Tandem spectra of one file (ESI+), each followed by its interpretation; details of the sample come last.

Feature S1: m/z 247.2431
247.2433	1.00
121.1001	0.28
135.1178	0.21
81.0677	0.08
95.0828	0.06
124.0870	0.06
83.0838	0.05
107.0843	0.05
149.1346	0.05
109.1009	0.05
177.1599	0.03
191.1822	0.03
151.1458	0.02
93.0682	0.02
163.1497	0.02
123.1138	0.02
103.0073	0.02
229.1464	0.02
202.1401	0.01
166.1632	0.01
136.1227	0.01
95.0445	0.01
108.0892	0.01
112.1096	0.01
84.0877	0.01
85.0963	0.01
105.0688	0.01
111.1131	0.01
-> The ion is C18H31+. A better scan would help confirm this. Retention 10.5 min.

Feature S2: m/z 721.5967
351.2884	1.00 [C22H39O3+]
393.2997	0.39 [C24H41O4+]
365.3028	0.23 [C23H41O3+]
352.2906	0.20
379.2829	0.10 [C23H39O4+]
394.3026	0.09
366.3026	0.04
397.2758	0.04
380.2861	0.04
363.2871	0.03
353.2950	0.03
395.2817	0.02
719.4956	0.01
367.1981	0.01
719.5444	0.01
311.2929	0.01
395.3116	0.01
375.2898	0.01
-> Tentative composition C44H81O7+. A better scan would help confirm this. Estimated probability 0.69. Retention 10.5 min.

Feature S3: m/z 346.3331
311.2952	1.00 [C20H39O2+]
312.2991	0.24
265.2534	0.15 [C18H33O+]
135.1150	0.14
247.2420	0.13 [C18H31+]
111.1173	0.07 [C8H15+]
167.1471	0.06
123.1172	0.06 [C9H15+]
93.0676	0.05
339.2255	0.04
125.0966	0.04 [C8H13O+]
83.0843	0.04
97.0998	0.04
213.1846	0.04
139.1461	0.03
163.1511	0.03
149.1323	0.03
121.1013	0.03
125.1315	0.03
248.2484	0.03
109.0993	0.03
266.2545	0.03
311.2444	0.02
311.1533	0.02
299.2553	0.02
330.2697	0.02
81.0556	0.02
171.1443	0.02
-> C20H44NO3+; most likely C20H40O3 as [M+NH4]+. No structure assigned. Class: Fatty Acyls. Estimated probability 0.97. Retention 10.5 min.
Possible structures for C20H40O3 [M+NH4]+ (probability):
- ethyl 12-hydroxyoctadecanoate, CCCCCCC(O)CCCCCCCCCCC(=O)OCC: 0.13
- ethyl 9-hydroxyoctadecanoate, CCCCCCCCCC(O)CCCCCCCC(=O)OCC: 0.10
- ethyl 7-hydroxyoctadecanoate, CCCCCCCCCCCC(O)CCCCCC(=O)OCC: 0.06
- CCCCCCCCCCC(O)CCCCCCC(=O)OCC (in silico): 0.04
- ethyl 10-hydroxyoctadecanoate, CCCCCCCCC(O)CCCCCCCCC(=O)OCC: 0.04
- none of these: 0.63

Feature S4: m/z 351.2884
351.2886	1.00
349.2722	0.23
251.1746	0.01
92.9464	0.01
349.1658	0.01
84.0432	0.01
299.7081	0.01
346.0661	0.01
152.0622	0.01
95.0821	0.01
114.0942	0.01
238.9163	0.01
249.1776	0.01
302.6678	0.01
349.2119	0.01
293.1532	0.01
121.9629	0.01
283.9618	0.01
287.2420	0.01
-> Tentative composition C20H40NaO3+. This ion alone may not settle the call. Retention 10.5 min.

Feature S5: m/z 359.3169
341.3059	1.00 [C21H41O3+]
267.2687	0.72 [C18H35O+]
95.0848	0.24 [C7H11+]
342.3095	0.22
265.2532	0.19 [C18H33O+]
268.2731	0.18
81.0675	0.17
85.1001	0.17 [C6H13+]
111.1162	0.15 [C8H15+]
83.0829	0.15
97.0998	0.13
109.1009	0.12 [C8H13+]
137.1323	0.10 [C10H17+]
285.2844	0.08
249.2609	0.07
359.3184	0.07 [C21H43O4+ (precursor)]
343.3201	0.07
357.2825	0.07
357.2971	0.07
123.1158	0.07 [C9H15+]
339.2914	0.07
247.2460	0.05
75.0412	0.05
125.1318	0.04 [C9H17+]
340.2956	0.04
167.1740	0.04
269.2802	0.03
266.2549	0.03
-> Likely the lipid MG 18:0 (C21H42O4, [M+H]+). Estimated probability 0.75. Retention 10.5 min.

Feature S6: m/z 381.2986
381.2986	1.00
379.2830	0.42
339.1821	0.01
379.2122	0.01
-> Tentative composition C21H42NaO4+. A better scan would help confirm this. Retention 10.5 min.

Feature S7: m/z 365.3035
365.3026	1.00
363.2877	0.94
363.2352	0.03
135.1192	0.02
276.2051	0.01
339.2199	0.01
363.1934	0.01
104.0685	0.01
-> The ion is C21H42NaO3+. This ion alone may not settle the call. Retention 10.5 min.

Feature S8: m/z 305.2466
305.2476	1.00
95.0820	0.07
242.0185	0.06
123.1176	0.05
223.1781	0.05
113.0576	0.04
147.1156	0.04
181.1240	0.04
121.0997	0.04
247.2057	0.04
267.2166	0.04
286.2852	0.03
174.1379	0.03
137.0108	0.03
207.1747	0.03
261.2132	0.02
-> Tentative composition C20H33O2+. A better scan would help confirm this. Retention 10.6 min.

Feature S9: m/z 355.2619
355.2628	1.00 [C22H36NaO2+ (precursor)]
265.2537	0.42 [C18H33O+]
341.3058	0.18
339.2893	0.13
85.1012	0.12 [C6H13+]
267.2698	0.11
247.2461	0.09
353.2681	0.08
83.0834	0.07
121.1004	0.07 [C9H13+]
135.1179	0.07
340.2950	0.06
95.0831	0.06
109.1004	0.05 [C8H13+]
111.1169	0.05 [C8H15+]
81.0673	0.04
295.2804	0.04
245.2342	0.03
123.1174	0.03 [C9H15+]
151.1504	0.03
125.1283	0.03
263.2409	0.03
266.2565	0.03
337.3128	0.02
133.1024	0.02
173.1566	0.02
249.2565	0.02
97.0913	0.02
-> Tentative composition C22H36NaO2+. This ion alone may not settle the call. Estimated probability 0.79. Retention 10.6 min.

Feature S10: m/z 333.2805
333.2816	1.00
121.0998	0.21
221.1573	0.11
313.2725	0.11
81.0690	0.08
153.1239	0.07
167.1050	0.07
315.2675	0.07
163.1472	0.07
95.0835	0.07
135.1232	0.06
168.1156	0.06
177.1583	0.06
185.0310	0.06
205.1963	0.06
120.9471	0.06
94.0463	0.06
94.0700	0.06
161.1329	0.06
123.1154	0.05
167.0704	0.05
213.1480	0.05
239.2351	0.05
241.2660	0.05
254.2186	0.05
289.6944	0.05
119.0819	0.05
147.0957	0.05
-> Precursor loses H2O to 315.2675, HF to 313.2725. Low-mass fragments fit 161.1329 C12H17+, 81.0690 C6H9+. Retention 10.6 min.

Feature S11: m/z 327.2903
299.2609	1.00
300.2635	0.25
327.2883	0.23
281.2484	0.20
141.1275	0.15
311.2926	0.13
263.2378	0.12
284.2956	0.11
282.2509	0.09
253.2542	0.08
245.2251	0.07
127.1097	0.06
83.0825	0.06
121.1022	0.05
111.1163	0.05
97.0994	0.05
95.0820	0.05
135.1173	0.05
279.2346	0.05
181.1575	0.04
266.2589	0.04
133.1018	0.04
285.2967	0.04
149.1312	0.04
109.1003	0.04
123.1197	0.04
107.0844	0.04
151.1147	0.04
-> Tentative composition C20H39O3+. A better scan would help confirm this. Retention 10.6 min.

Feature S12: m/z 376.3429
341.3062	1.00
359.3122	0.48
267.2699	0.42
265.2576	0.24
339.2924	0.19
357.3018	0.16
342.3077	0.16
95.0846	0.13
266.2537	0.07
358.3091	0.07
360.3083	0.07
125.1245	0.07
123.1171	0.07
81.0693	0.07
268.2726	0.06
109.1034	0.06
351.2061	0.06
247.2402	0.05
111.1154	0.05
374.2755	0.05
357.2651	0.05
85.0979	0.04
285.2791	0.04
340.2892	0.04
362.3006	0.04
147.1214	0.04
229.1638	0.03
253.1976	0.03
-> Tentative composition C21H46NO4+. A better scan would help confirm this. Retention 10.6 min.

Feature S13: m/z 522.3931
522.3917	1.00 [C27H57NO6P+ (precursor)]
350.3791	0.34 [C24H48N+]
368.3888	0.09 [C24H50NO+]
351.3819	0.09
448.3559	0.04 [C24H51NO4P+]
504.3809	0.03 [C27H55NO5P+]
155.0101	0.03 [C3H8O5P+]
519.3940	0.02
369.3921	0.02
519.3475	0.02
520.3693	0.02
481.3575	0.02
142.0254	0.02 [C2H9NO4P+]
449.3607	0.02
506.4025	0.02
501.3968	0.01
131.0853	0.01 [C10H11+]
98.9834	0.01
479.3531	0.01
95.0874	0.01
503.4062	0.01
279.2315	0.01
224.1707	0.01
507.3860	0.01
305.2468	0.01
405.3000	0.01
505.3879	0.01
81.0671	0.01
-> A weak lead: LPE O-22:1, C27H56NO6P, [M+H]+. Estimated probability 0.82. Retention 10.7 min.

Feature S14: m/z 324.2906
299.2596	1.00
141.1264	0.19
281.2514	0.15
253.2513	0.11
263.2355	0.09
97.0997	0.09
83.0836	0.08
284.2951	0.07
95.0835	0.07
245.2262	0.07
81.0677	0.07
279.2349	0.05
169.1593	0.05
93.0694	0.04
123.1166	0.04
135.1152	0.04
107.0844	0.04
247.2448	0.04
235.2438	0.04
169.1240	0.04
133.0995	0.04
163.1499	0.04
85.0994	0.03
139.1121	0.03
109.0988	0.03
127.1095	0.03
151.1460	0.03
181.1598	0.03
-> Tentative composition C20H38NO2+. Much of the strong signal is not assigned to this ion. Retention 10.7 min.

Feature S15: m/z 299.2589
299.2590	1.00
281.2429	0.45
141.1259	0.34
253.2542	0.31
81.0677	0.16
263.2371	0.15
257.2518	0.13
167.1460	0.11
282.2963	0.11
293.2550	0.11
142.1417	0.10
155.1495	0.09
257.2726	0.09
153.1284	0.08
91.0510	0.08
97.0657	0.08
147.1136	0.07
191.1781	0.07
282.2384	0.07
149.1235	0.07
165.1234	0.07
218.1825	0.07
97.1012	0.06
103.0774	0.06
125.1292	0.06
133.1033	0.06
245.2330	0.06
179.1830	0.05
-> The ion is C18H35O3+. Retention 10.7 min.

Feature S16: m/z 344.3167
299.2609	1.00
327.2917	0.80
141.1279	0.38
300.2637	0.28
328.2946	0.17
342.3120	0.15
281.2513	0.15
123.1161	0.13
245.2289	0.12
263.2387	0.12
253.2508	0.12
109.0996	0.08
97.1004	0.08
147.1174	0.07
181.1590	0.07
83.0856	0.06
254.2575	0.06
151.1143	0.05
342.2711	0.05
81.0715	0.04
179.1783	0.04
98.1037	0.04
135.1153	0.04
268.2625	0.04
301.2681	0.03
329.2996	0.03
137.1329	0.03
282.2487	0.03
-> The ion is C20H42NO3+. A better scan would help confirm this. Retention 10.7 min.

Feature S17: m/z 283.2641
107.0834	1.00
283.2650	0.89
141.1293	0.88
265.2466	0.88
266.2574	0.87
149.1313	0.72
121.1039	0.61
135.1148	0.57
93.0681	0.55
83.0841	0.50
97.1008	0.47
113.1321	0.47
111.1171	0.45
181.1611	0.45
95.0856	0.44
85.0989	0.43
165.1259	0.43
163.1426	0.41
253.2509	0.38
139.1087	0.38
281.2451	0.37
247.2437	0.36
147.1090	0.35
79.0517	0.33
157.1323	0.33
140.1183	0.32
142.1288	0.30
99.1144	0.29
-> Low-mass fragments fit 113.1321 C8H17+, 111.1171 C8H15+, 97.1008 C7H13+, 95.0856 C7H11+. Retention 10.7 min.

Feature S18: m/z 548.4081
548.4083	1.00 [C29H59NO6P+ (precursor)]
376.3951	0.46 [C26H50N+]
377.3984	0.17
394.4040	0.12 [C26H52NO+]
155.0114	0.08
474.3676	0.05 [C26H53NO4P+]
545.3920	0.04
530.3964	0.04 [C29H57NO5P+]
545.3304	0.03
376.3502	0.03
546.3860	0.03
505.3571	0.03
104.1048	0.02
546.4248	0.02
198.0563	0.02
395.4093	0.02
125.1341	0.02
531.4452	0.02
95.0857	0.02
371.7742	0.02
533.4110	0.02
333.3443	0.02
532.4155	0.02
416.3364	0.02
531.3976	0.02
163.1484	0.01
221.1496	0.01
161.0960	0.01
-> A weak lead: LPE O-24:2, C29H58NO6P, [M+H]+. A better scan would help confirm this. Estimated probability 0.65. Retention 10.7 min.

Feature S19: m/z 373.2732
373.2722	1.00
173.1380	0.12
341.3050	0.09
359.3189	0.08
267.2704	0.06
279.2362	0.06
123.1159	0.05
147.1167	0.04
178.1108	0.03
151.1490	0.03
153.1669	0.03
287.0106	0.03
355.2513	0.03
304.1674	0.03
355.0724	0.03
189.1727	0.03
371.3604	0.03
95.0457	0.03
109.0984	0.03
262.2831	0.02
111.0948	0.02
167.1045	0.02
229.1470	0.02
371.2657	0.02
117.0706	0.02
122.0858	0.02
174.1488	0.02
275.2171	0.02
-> Tentative composition C24H37O3+. A better scan would help confirm this. Retention 10.8 min.

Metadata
Sample origin: Mus musculus
Mass spectrometer: maXis
Run details: time: 6 months; health: obese no IgA; treatment: high-fat diet; extract: ethanol-water (9:1); genotype: Iga knockout; strain: C57Bl/6; antibiotics: none; method: reverse phase C18, ESI positive, maXis Impact HD; material: feces
Dataset: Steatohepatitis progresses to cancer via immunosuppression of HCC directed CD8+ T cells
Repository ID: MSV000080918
